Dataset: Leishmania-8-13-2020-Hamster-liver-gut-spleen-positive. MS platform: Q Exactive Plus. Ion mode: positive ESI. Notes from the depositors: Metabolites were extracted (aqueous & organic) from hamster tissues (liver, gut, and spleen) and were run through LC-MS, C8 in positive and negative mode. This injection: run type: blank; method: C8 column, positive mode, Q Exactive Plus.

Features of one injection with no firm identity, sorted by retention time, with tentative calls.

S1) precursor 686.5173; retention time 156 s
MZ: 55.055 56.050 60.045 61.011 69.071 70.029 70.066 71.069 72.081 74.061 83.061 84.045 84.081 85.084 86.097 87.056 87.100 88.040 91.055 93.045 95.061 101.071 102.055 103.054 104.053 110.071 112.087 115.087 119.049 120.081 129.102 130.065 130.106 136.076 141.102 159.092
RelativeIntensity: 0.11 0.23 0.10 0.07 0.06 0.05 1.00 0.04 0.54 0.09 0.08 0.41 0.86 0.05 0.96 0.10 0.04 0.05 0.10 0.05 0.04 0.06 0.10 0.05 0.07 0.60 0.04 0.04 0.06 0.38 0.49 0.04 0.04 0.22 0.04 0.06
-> Fragments with one fitting formula: 159.092 C10H11N2+, 120.081 C8H10N+, 110.071 C5H8N3+, 102.055 C4H8NO2+, 101.071 C4H9N2O+, 93.045 C5H5N2+, 91.055 C7H7+, 87.056 C3H7N2O+, 86.097 C5H12N+, 84.081 C5H10N+, 84.045 C4H6NO+, 83.061 C4H7N2+, 74.061 C3H8NO+, 72.081 C4H10N+, 70.066 C4H8N+, 69.071 C5H9+, 60.045 C2H6NO+, 56.050 C3H6N+, 55.055 C4H7+. Possible markers: 120.081 (phenylalanine immonium), 110.071 (histidine immonium), 86.097 (leucine or isoleucine immonium).

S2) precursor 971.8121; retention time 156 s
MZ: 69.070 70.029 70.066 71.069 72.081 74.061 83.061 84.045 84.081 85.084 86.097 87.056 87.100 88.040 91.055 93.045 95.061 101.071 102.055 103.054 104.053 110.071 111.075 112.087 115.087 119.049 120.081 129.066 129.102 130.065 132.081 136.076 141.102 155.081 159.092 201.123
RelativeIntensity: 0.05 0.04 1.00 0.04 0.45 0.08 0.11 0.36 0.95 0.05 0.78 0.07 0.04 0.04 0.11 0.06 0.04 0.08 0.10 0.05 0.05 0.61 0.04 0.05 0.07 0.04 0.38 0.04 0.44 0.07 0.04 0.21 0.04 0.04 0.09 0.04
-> Fragments with one fitting formula: 159.092 C10H11N2+, 130.065 C9H8N+, 120.081 C8H10N+, 115.087 C5H11N2O+, 112.087 C5H10N3+, 110.071 C5H8N3+, 103.054 C8H7+, 102.055 C4H8NO2+, 101.071 C4H9N2O+, 93.045 C5H5N2+, 91.055 C7H7+, 87.056 C3H7N2O+, 86.097 C5H12N+, 84.081 C5H10N+, 84.045 C4H6NO+, 83.061 C4H7N2+, 74.061 C3H8NO+, 72.081 C4H10N+, 70.066 C4H8N+. Possible markers: 120.081 (phenylalanine immonium), 110.071 (histidine immonium), 84.081 (lysine or pipecolate immonium).

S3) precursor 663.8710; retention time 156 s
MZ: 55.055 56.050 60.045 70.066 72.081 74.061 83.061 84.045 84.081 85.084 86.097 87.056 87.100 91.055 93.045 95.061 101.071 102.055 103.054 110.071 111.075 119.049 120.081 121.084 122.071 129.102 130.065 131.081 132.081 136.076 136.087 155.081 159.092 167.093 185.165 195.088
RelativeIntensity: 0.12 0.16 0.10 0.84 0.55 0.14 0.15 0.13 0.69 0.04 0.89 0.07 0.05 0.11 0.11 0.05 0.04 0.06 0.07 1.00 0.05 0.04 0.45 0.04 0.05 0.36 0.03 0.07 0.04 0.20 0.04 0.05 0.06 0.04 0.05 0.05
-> Fragments with one fitting formula: 159.092 C10H11N2+, 136.076 C8H10NO+, 131.081 C5H11N2O2+, 120.081 C8H10N+, 110.071 C5H8N3+, 103.054 C8H7+, 102.055 C4H8NO2+, 93.045 C5H5N2+, 91.055 C7H7+, 87.056 C3H7N2O+, 86.097 C5H12N+, 84.081 C5H10N+, 84.045 C4H6NO+, 83.061 C4H7N2+, 74.061 C3H8NO+, 72.081 C4H10N+, 70.066 C4H8N+, 60.045 C2H6NO+, 56.050 C3H6N+, 55.055 C4H7+. Possible markers: 136.076 (tyrosine immonium), 120.081 (phenylalanine immonium), 110.071 (histidine immonium).

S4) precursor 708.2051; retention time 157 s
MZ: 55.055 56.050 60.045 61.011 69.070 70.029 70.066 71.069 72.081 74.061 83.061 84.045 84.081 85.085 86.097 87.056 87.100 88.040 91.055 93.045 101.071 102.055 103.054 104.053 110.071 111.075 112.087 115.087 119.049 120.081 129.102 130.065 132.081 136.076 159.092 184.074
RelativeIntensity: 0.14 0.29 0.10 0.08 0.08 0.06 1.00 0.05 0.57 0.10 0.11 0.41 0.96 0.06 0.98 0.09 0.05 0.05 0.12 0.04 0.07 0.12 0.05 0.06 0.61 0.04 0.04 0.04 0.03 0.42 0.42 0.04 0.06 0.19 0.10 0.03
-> Fragments with one fitting formula: 159.092 C10H11N2+, 132.081 C9H10N+, 120.081 C8H10N+, 110.071 C5H8N3+, 103.054 C8H7+, 102.055 C4H8NO2+, 101.071 C4H9N2O+, 91.055 C7H7+, 87.056 C3H7N2O+, 86.097 C5H12N+, 84.081 C5H10N+, 84.045 C4H6NO+, 83.061 C4H7N2+, 74.061 C3H8NO+, 72.081 C4H10N+, 70.066 C4H8N+, 70.029 C3H4NO+, 69.070 C5H9+, 60.045 C2H6NO+, 56.050 C3H6N+, 55.055 C4H7+. Possible markers: 120.081 (phenylalanine immonium), 110.071 (histidine immonium), 84.081 (lysine or pipecolate immonium).

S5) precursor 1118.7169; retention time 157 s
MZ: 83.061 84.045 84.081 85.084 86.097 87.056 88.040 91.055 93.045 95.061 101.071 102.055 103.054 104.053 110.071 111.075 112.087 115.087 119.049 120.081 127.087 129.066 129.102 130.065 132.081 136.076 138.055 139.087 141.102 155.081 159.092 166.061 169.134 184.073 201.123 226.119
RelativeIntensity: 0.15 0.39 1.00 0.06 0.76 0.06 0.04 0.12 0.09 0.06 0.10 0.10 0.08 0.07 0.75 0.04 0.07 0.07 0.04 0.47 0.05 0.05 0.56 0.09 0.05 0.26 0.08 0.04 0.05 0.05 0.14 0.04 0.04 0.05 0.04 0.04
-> Fragments with one fitting formula: 159.092 C10H11N2+, 138.055 C7H8NO2+, 136.076 C8H10NO+, 132.081 C9H10N+, 130.065 C9H8N+, 120.081 C8H10N+, 115.087 C5H11N2O+, 112.087 C5H10N3+, 110.071 C5H8N3+, 103.054 C8H7+, 102.055 C4H8NO2+, 101.071 C4H9N2O+, 95.061 C5H7N2+, 93.045 C5H5N2+, 91.055 C7H7+, 87.056 C3H7N2O+, 86.097 C5H12N+, 84.081 C5H10N+, 84.045 C4H6NO+, 83.061 C4H7N2+. Possible markers: 136.076 (tyrosine immonium), 120.081 (phenylalanine immonium), 110.071 (histidine immonium).

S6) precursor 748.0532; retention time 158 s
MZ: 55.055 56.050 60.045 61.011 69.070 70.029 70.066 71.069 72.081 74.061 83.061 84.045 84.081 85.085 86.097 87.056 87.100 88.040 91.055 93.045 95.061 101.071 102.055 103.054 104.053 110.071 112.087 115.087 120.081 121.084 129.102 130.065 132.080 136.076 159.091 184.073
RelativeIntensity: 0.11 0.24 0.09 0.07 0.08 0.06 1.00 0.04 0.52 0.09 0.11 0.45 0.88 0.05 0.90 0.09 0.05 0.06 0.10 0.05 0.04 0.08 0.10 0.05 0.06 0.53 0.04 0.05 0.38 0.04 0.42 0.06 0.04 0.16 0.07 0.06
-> Fragments with one fitting formula: 159.091 C10H11N2+, 130.065 C9H8N+, 120.081 C8H10N+, 115.087 C5H11N2O+, 110.071 C5H8N3+, 103.054 C8H7+, 102.055 C4H8NO2+, 101.071 C4H9N2O+, 93.045 C5H5N2+, 91.055 C7H7+, 88.040 C3H6NO2+, 87.056 C3H7N2O+, 86.097 C5H12N+, 84.081 C5H10N+, 84.045 C4H6NO+, 83.061 C4H7N2+, 74.061 C3H8NO+, 72.081 C4H10N+, 70.066 C4H8N+, 70.029 C3H4NO+, 69.070 C5H9+, 60.045 C2H6NO+, 56.050 C3H6N+, 55.055 C4H7+. Possible markers: 120.081 (phenylalanine immonium), 110.071 (histidine immonium), 84.081 (lysine or pipecolate immonium).

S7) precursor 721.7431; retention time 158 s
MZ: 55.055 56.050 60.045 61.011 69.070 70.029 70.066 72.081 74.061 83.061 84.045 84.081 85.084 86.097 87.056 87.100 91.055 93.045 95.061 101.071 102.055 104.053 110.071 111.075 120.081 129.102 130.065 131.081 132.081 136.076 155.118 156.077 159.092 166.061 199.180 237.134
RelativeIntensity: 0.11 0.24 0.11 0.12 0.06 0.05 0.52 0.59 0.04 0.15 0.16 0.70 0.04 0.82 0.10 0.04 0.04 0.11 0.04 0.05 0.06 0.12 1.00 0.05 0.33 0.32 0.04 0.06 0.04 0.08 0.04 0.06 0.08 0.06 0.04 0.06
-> Fragments with one fitting formula: 159.092 C10H11N2+, 156.077 C6H10N3O2+, 131.081 C5H11N2O2+, 120.081 C8H10N+, 110.071 C5H8N3+, 102.055 C4H8NO2+, 101.071 C4H9N2O+, 93.045 C5H5N2+, 87.056 C3H7N2O+, 86.097 C5H12N+, 84.081 C5H10N+, 84.045 C4H6NO+, 83.061 C4H7N2+, 72.081 C4H10N+, 70.066 C4H8N+, 69.070 C5H9+, 60.045 C2H6NO+, 56.050 C3H6N+, 55.055 C4H7+. Possible markers: 120.081 (phenylalanine immonium), 110.071 (histidine immonium), 86.097 (leucine or isoleucine immonium).

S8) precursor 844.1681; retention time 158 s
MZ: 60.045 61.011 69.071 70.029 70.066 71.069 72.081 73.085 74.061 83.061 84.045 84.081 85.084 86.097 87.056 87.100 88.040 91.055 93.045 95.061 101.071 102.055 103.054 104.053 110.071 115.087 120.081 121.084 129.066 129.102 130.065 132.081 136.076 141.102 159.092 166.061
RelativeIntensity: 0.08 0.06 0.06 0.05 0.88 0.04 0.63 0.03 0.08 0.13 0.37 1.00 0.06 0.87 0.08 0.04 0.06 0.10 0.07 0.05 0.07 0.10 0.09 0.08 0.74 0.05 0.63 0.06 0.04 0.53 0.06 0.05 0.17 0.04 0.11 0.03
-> Fragments with one fitting formula: 159.092 C10H11N2+, 132.081 C9H10N+, 130.065 C9H8N+, 120.081 C8H10N+, 115.087 C5H11N2O+, 110.071 C5H8N3+, 103.054 C8H7+, 102.055 C4H8NO2+, 101.071 C4H9N2O+, 95.061 C5H7N2+, 93.045 C5H5N2+, 91.055 C7H7+, 88.040 C3H6NO2+, 87.056 C3H7N2O+, 86.097 C5H12N+, 84.081 C5H10N+, 84.045 C4H6NO+, 83.061 C4H7N2+, 74.061 C3H8NO+, 72.081 C4H10N+, 70.066 C4H8N+, 69.071 C5H9+, 60.045 C2H6NO+. Possible markers: 120.081 (phenylalanine immonium), 110.071 (histidine immonium), 84.081 (lysine or pipecolate immonium).

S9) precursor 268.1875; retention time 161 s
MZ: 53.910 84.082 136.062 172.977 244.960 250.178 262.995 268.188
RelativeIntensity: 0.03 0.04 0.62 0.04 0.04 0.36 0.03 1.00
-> Losses from the precursor: H2O to 250.178. Fragments with one fitting formula: 84.082 C5H10N+.

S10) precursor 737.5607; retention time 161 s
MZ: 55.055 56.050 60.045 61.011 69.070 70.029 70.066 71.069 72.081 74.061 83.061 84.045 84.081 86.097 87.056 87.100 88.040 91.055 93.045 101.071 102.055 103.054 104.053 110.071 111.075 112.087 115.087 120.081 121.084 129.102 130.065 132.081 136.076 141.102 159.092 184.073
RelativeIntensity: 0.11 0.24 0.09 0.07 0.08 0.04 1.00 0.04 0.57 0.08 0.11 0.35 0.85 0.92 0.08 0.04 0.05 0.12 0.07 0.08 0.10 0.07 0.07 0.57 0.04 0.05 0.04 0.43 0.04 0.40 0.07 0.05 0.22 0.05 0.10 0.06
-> Fragments with one fitting formula: 159.092 C10H11N2+, 130.065 C9H8N+, 120.081 C8H10N+, 112.087 C5H10N3+, 110.071 C5H8N3+, 103.054 C8H7+, 102.055 C4H8NO2+, 101.071 C4H9N2O+, 93.045 C5H5N2+, 91.055 C7H7+, 87.056 C3H7N2O+, 86.097 C5H12N+, 84.081 C5H10N+, 84.045 C4H6NO+, 83.061 C4H7N2+, 74.061 C3H8NO+, 72.081 C4H10N+, 70.066 C4H8N+, 69.070 C5H9+, 60.045 C2H6NO+, 56.050 C3H6N+, 55.055 C4H7+. Possible markers: 120.081 (phenylalanine immonium), 110.071 (histidine immonium), 84.081 (lysine or pipecolate immonium).

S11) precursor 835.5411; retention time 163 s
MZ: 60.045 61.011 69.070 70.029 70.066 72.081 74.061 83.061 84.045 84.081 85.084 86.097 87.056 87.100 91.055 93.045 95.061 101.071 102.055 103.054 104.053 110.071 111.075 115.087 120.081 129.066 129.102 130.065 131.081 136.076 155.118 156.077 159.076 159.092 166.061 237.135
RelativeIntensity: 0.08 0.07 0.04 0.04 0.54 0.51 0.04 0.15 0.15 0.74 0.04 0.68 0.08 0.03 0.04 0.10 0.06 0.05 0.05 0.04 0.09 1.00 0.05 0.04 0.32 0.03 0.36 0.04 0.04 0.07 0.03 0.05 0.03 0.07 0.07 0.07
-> Fragments with one fitting formula: 159.092 C10H11N2+, 156.077 C6H10N3O2+, 120.081 C8H10N+, 110.071 C5H8N3+, 102.055 C4H8NO2+, 101.071 C4H9N2O+, 95.061 C5H7N2+, 93.045 C5H5N2+, 87.056 C3H7N2O+, 86.097 C5H12N+, 84.081 C5H10N+, 84.045 C4H6NO+, 83.061 C4H7N2+, 72.081 C4H10N+, 70.066 C4H8N+, 60.045 C2H6NO+. Possible markers: 120.081 (phenylalanine immonium), 110.071 (histidine immonium), 86.097 (leucine or isoleucine immonium).

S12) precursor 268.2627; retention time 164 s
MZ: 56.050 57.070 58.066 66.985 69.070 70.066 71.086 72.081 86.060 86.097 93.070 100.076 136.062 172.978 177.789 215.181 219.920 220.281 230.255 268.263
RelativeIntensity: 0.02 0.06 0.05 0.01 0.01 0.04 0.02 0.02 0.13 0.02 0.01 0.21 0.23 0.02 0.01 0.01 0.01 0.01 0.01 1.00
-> The ion is C17H34NO+. Estimated probability 0.95.
Annotated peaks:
56.050 C3H6N+
57.070 C4H9+
58.066 C3H8N+
69.070 C5H9+
70.066 C4H8N+
71.086 C5H11+
72.081 C4H10N+
86.060 C4H8NO+
86.097 C5H12N+
93.070 C7H9+
100.076 C5H10NO+
268.263 precursor

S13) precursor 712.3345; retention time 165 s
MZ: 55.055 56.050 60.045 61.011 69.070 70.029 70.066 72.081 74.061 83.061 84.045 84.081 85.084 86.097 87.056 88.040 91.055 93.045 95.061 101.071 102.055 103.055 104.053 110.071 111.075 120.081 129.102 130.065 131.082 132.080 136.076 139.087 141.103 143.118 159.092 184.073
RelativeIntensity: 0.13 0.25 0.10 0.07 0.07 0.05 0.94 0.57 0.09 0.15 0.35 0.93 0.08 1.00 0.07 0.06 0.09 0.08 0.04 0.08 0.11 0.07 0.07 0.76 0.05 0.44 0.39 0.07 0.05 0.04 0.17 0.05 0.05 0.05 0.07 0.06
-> Fragments with one fitting formula: 159.092 C10H11N2+, 131.082 C5H11N2O2+, 130.065 C9H8N+, 129.102 C6H13N2O+, 120.081 C8H10N+, 110.071 C5H8N3+, 103.055 C8H7+, 102.055 C4H8NO2+, 101.071 C4H9N2O+, 93.045 C5H5N2+, 91.055 C7H7+, 88.040 C3H6NO2+, 87.056 C3H7N2O+, 86.097 C5H12N+, 84.081 C5H10N+, 84.045 C4H6NO+, 83.061 C4H7N2+, 74.061 C3H8NO+, 72.081 C4H10N+, 70.066 C4H8N+, 70.029 C3H4NO+, 69.070 C5H9+, 60.045 C2H6NO+, 56.050 C3H6N+, 55.055 C4H7+. Possible markers: 120.081 (phenylalanine immonium), 110.071 (histidine immonium), 84.081 (lysine or pipecolate immonium).

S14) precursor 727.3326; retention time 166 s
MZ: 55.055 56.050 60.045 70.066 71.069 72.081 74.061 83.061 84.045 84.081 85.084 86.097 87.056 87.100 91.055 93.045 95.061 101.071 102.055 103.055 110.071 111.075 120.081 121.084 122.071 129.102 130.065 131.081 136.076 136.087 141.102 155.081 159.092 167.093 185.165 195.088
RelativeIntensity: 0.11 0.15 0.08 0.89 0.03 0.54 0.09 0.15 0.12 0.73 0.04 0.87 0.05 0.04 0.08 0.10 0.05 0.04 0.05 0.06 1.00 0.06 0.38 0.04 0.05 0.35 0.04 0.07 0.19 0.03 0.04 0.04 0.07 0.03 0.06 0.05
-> Fragments with one fitting formula: 159.092 C10H11N2+, 136.076 C8H10NO+, 131.081 C5H11N2O2+, 120.081 C8H10N+, 110.071 C5H8N3+, 103.055 C8H7+, 95.061 C5H7N2+, 93.045 C5H5N2+, 91.055 C7H7+, 87.056 C3H7N2O+, 86.097 C5H12N+, 84.081 C5H10N+, 84.045 C4H6NO+, 83.061 C4H7N2+, 74.061 C3H8NO+, 72.081 C4H10N+, 70.066 C4H8N+, 60.045 C2H6NO+, 56.050 C3H6N+, 55.055 C4H7+. Possible markers: 136.076 (tyrosine immonium), 120.081 (phenylalanine immonium), 110.071 (histidine immonium).

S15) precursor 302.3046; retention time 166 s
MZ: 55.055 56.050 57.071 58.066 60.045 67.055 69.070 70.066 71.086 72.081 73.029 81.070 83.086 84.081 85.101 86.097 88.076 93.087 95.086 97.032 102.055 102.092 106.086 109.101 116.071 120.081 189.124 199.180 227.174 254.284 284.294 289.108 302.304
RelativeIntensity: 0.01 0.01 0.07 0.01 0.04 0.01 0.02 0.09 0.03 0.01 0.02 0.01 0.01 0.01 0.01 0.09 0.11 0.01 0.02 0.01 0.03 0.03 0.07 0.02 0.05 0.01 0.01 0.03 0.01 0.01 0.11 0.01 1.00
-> The ion is C18H40NO2+. Estimated probability 1.00.
Annotated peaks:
55.055 C4H7+
57.071 C4H9+
67.055 C5H7+
69.070 C5H9+
71.086 C5H11+
73.029 C3H5O2+
81.070 C6H9+
83.086 C6H11+
85.101 C6H13+
95.086 C7H11+
109.101 C8H13+
254.284 C17H36N+ (loss of CH4O2)
302.304 precursor

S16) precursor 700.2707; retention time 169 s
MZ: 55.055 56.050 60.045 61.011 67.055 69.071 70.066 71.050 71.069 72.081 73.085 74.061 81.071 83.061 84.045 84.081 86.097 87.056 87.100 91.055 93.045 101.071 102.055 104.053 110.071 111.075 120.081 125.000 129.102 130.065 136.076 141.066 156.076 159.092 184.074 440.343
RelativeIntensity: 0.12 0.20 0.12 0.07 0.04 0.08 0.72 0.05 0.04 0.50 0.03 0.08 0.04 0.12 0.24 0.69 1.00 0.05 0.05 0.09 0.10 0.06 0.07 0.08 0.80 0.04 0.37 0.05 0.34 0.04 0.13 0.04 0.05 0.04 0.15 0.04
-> Fragments with one fitting formula: 136.076 C8H10NO+, 120.081 C8H10N+, 110.071 C5H8N3+, 102.055 C4H8NO2+, 101.071 C4H9N2O+, 93.045 C5H5N2+, 91.055 C7H7+, 87.056 C3H7N2O+, 86.097 C5H12N+, 84.081 C5H10N+, 84.045 C4H6NO+, 83.061 C4H7N2+, 74.061 C3H8NO+, 72.081 C4H10N+, 70.066 C4H8N+, 69.071 C5H9+, 60.045 C2H6NO+, 56.050 C3H6N+, 55.055 C4H7+. Possible markers: 120.081 (phenylalanine immonium), 110.071 (histidine immonium), 84.081 (lysine or pipecolate immonium).
